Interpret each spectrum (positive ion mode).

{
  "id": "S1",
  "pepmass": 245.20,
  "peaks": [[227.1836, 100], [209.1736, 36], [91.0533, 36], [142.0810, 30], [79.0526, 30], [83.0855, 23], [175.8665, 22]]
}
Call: Likely inorganic or metal-containing ion. A better scan would help confirm this. Confidence 0.78. It comes off at 862 s.

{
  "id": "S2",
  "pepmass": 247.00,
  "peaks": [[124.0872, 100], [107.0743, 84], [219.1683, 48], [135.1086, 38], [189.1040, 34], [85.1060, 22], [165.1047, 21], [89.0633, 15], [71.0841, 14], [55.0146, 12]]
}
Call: Likely inorganic or metal-containing ion. A better scan would help confirm this. Confidence 0.78. It comes off at 862 s.

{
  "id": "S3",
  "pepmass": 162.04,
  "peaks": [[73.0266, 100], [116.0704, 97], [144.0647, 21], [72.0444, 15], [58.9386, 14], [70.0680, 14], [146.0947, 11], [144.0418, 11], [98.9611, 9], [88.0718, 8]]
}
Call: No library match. No confident formula. It comes off at 863 s.

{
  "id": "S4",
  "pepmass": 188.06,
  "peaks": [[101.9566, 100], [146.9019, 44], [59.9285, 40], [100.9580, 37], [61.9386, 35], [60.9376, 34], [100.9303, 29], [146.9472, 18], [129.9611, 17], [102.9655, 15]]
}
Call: Likely inorganic or metal-containing ion. A better scan would help confirm this. Confidence 0.78. It comes off at 863 s.

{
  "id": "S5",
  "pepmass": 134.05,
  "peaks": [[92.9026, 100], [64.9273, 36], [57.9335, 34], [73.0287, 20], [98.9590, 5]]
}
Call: Likely inorganic or metal-containing ion. Confidence 0.80. It comes off at 863 s.

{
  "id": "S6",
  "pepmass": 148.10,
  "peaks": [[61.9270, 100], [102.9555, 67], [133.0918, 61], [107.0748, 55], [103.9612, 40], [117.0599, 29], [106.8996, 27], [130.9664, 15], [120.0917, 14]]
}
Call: Likely inorganic or metal-containing ion. A better scan would help confirm this. Confidence 0.78. It comes off at 863 s.

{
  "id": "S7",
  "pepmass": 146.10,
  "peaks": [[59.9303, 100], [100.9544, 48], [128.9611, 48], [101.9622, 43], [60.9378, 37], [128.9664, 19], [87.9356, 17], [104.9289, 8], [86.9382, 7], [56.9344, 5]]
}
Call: Likely inorganic or metal-containing ion. Confidence 0.80. It comes off at 864 s.

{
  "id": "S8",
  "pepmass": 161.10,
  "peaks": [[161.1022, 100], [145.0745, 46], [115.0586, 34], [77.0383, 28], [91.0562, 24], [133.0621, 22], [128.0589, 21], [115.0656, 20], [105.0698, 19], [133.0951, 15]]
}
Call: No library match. No confident formula. It comes off at 864 s.

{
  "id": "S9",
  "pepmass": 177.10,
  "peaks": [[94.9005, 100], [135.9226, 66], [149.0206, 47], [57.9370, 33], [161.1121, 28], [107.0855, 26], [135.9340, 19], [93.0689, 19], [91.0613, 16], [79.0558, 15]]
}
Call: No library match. No confident formula. It comes off at 864 s.

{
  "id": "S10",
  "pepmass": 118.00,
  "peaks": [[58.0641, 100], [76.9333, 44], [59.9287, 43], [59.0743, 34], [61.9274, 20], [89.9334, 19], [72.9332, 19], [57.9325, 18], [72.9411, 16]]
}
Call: Likely inorganic or metal-containing ion. A better scan would help confirm this. Confidence 0.78. It comes off at 864 s.

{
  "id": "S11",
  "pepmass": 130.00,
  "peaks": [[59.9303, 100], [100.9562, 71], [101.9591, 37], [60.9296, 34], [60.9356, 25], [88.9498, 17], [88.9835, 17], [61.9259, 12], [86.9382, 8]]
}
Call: Likely inorganic or metal-containing ion. Confidence 0.80. It comes off at 864 s.

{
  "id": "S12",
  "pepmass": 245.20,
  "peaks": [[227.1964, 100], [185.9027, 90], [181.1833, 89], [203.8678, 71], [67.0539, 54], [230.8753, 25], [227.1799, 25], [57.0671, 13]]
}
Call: Likely inorganic or metal-containing ion. A better scan would help confirm this. Confidence 0.78. It comes off at 865 s.

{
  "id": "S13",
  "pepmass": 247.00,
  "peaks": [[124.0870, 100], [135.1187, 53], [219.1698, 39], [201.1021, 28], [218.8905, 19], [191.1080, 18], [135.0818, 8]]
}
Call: Likely inorganic or metal-containing ion. A better scan would help confirm this. Confidence 0.78. It comes off at 865 s.

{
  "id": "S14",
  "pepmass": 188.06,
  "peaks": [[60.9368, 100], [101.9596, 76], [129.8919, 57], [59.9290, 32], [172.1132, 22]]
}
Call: Likely inorganic or metal-containing ion. A better scan would help confirm this. Confidence 0.78. It comes off at 865 s.

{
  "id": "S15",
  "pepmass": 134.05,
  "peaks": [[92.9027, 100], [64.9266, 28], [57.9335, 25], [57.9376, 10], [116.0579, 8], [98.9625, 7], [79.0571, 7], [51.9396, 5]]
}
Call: Likely inorganic or metal-containing ion. Confidence 0.80. It comes off at 866 s.

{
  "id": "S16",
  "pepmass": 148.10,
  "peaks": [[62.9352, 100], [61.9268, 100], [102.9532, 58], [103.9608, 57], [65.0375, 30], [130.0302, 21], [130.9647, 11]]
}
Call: Likely inorganic or metal-containing ion. Confidence 0.80. It comes off at 866 s.

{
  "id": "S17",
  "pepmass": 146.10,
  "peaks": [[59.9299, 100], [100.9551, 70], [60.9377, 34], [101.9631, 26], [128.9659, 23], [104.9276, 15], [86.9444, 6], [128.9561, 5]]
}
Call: Likely inorganic or metal-containing ion. Confidence 0.80. It comes off at 866 s.

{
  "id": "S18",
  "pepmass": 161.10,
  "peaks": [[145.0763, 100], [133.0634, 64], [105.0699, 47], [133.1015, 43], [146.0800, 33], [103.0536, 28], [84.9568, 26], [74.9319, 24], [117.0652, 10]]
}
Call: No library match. No confident formula. It comes off at 866 s.

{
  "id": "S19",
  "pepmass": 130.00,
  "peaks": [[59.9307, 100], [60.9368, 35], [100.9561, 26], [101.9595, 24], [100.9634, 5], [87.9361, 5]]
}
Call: Likely inorganic or metal-containing ion. Confidence 0.80. It comes off at 867 s.

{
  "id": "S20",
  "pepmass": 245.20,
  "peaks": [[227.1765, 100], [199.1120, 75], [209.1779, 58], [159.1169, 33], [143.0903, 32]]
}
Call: Likely inorganic or metal-containing ion. A better scan would help confirm this. Confidence 0.78. It comes off at 867 s.

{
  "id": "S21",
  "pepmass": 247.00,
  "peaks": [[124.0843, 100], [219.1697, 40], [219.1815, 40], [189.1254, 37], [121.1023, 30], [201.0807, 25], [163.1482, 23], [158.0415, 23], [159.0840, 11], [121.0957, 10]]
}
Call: Likely inorganic or metal-containing ion. A better scan would help confirm this. Confidence 0.78. It comes off at 867 s.

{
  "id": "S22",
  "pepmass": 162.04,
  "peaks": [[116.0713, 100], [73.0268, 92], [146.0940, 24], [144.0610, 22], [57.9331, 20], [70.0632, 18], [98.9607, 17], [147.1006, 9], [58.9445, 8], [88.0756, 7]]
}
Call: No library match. No confident formula. It comes off at 867 s.

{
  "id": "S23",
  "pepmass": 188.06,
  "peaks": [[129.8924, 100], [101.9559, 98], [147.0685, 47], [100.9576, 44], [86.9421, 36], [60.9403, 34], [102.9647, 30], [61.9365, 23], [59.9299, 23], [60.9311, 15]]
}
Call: Likely inorganic or metal-containing ion. Confidence 0.80. It comes off at 868 s.

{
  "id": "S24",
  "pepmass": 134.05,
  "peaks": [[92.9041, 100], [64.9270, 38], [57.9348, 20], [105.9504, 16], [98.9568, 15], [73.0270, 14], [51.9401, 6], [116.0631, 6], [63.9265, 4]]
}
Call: Likely inorganic or metal-containing ion. Confidence 0.80. It comes off at 868 s.

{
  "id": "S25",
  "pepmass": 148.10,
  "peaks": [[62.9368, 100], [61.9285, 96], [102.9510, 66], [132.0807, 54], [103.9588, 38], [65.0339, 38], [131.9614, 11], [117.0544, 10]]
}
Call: Likely inorganic or metal-containing ion. A better scan would help confirm this. Confidence 0.78. It comes off at 868 s.

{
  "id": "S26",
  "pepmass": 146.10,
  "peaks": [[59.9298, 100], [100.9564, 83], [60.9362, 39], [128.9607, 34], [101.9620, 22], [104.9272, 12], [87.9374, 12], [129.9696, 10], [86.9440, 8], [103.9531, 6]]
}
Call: Likely inorganic or metal-containing ion. Confidence 0.80. It comes off at 868 s.

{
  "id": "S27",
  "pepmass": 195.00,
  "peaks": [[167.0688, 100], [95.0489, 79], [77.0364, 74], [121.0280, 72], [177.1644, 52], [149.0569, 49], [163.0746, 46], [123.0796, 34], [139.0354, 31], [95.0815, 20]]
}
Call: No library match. No confident formula. It comes off at 869 s.

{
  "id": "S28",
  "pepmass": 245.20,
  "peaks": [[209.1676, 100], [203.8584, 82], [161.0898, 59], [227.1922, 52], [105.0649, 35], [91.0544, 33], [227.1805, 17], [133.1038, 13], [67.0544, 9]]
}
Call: Likely inorganic or metal-containing ion. A better scan would help confirm this. Confidence 0.78. It comes off at 869 s.

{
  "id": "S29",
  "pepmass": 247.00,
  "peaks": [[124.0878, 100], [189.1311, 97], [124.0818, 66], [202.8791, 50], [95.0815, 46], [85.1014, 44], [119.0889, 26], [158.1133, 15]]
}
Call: Likely inorganic or metal-containing ion. A better scan would help confirm this. Confidence 0.78. It comes off at 870 s.

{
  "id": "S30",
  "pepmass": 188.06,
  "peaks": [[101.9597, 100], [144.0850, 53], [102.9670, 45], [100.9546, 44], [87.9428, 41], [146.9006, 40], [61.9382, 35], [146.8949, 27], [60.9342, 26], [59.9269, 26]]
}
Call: Likely inorganic or metal-containing ion. Confidence 0.80. It comes off at 870 s.

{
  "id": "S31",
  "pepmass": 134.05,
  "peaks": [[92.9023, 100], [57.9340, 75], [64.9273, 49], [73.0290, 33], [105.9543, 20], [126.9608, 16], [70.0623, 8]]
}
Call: Likely inorganic or metal-containing ion. Confidence 0.80. It comes off at 870 s.

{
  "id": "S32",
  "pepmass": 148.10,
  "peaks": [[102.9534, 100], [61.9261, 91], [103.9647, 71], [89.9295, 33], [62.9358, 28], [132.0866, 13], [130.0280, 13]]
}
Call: Likely inorganic or metal-containing ion. Confidence 0.80. It comes off at 870 s.

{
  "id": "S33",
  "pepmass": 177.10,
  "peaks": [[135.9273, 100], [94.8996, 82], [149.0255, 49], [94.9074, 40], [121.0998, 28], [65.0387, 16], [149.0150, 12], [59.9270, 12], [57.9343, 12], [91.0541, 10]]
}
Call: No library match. No confident formula. It comes off at 871 s.

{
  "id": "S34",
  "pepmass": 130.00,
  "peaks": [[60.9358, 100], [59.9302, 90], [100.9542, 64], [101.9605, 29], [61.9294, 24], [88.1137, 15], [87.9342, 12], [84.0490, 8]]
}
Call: Likely inorganic or metal-containing ion. Confidence 0.80. It comes off at 871 s.

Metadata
Mass spectrometer: ABI Sciex 5600 TripleTOF
Run type: standard
Run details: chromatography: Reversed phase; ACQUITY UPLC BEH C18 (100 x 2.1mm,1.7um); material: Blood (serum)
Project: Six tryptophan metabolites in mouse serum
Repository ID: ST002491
